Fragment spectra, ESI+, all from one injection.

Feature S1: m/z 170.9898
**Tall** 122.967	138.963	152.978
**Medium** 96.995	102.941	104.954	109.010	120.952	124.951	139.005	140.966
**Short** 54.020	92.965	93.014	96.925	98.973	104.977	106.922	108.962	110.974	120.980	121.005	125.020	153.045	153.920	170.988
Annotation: Reads as inorganic or metal-containing ion. Estimated probability 0.80. Elutes at 2.9 min.

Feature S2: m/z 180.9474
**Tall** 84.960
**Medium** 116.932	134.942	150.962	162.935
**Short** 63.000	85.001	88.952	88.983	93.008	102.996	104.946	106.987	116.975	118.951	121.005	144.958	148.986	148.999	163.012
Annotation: Reads as inorganic or metal-containing ion. Estimated probability 0.80. Elutes at 2.9 min.

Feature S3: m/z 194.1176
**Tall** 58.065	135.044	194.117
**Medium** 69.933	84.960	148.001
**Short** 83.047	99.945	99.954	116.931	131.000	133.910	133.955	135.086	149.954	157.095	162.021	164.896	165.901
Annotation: Tentatively (4-carboxyphenyl)methyl-trimethylazanium, C[N+](C)(C)Cc1ccc(C(=O)O)cc1 (C11H16NO2, [M]+). A better scan would help confirm this. Estimated probability 0.53. Elutes at 3.0 min.
Structure candidates for C11H16NO2 [M]+, most likely first: (4-carboxyphenyl)methyl-trimethylazanium, C[N+](C)(C)Cc1ccc(C(=O)O)cc1, p=53% | (3-carboxyphenyl)methyl-trimethylazanium, C[N+](C)(C)Cc1cccc(C(=O)O)c1, p=6% | none of these, p=41%
Annotated peaks: m/z 58.065 C3H8N+ | m/z 135.044 C8H7O2+ loss of C3H9N | m/z 194.117 precursor

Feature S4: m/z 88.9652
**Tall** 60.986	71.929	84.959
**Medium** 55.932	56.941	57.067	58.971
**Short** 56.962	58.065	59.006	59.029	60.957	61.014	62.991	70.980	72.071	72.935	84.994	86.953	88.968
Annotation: Reads as inorganic or metal-containing ion. Estimated probability 0.80. Elutes at 3.1 min.

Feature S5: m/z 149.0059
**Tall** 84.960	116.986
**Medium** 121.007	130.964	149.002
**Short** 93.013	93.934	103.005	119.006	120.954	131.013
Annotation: Reads as inorganic or metal-containing ion. Estimated probability 0.80. Elutes at 3.1 min.

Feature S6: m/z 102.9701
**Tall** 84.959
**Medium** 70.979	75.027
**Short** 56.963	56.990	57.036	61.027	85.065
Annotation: Reads as inorganic or metal-containing ion. A better scan would help confirm this. Estimated probability 0.78. Elutes at 3.2 min.

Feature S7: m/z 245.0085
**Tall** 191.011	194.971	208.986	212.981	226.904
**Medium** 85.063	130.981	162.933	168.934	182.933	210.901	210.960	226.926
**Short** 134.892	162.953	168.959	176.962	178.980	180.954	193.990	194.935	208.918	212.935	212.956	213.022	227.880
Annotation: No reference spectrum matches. No confident formula. Neutral losses: CH4O to 212.981, 2 H2O to 208.986. Elutes at 3.2 min.

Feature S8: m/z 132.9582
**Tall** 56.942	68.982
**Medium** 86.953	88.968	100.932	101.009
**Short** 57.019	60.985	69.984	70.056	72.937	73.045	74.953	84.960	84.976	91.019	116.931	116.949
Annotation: Reads as inorganic or metal-containing ion. Estimated probability 0.80. Elutes at 3.2 min.

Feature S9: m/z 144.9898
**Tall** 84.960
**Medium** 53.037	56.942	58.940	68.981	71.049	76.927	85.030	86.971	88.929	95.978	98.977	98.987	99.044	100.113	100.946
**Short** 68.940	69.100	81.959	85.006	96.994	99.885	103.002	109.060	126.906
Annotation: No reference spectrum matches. No confident formula. Neutral losses: C5H8 to 76.927. Elutes at 3.2 min.

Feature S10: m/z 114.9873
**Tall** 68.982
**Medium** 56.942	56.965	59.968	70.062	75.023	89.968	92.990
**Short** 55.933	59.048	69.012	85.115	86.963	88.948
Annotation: Reads as inorganic or metal-containing ion. Estimated probability 0.80. Elutes at 3.3 min.

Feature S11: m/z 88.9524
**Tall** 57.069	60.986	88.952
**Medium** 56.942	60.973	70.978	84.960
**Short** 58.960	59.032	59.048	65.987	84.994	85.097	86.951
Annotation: Reads as inorganic or metal-containing ion. Estimated probability 0.80. Elutes at 3.3 min.

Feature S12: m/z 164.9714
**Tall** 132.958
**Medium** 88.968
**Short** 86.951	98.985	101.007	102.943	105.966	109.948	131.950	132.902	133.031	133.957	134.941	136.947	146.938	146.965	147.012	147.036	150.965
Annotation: Reads as inorganic or metal-containing ion. Estimated probability 0.80. Elutes at 3.3 min.

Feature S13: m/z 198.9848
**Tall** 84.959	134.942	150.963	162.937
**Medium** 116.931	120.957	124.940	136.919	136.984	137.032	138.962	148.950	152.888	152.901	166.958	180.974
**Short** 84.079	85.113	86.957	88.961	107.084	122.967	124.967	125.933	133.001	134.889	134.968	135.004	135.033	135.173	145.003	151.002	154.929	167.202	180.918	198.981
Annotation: Reads as inorganic or metal-containing ion. Estimated probability 0.80. Elutes at 3.3 min.

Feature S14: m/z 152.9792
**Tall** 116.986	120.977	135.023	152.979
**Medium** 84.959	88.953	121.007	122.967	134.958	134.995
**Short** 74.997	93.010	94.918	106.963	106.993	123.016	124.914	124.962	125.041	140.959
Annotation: Reads as inorganic or metal-containing ion. A better scan would help confirm this. Estimated probability 0.74. Elutes at 3.3 min.

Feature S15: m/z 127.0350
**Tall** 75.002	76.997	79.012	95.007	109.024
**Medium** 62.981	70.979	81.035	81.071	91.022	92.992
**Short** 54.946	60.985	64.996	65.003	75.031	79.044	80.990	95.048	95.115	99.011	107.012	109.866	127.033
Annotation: Probably not a sample metabolite as such: magnesium adduct ion, MgC3H7N2O2+. Estimated probability 0.71. Elutes at 3.4 min.

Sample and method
Acquired on: 6545 Q-TOF LC/MS
Run type: blank
Dataset: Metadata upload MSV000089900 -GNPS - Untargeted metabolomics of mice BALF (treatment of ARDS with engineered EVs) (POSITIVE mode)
Keywords: BALF, Mouse, ARDS, Extracellular vesicles
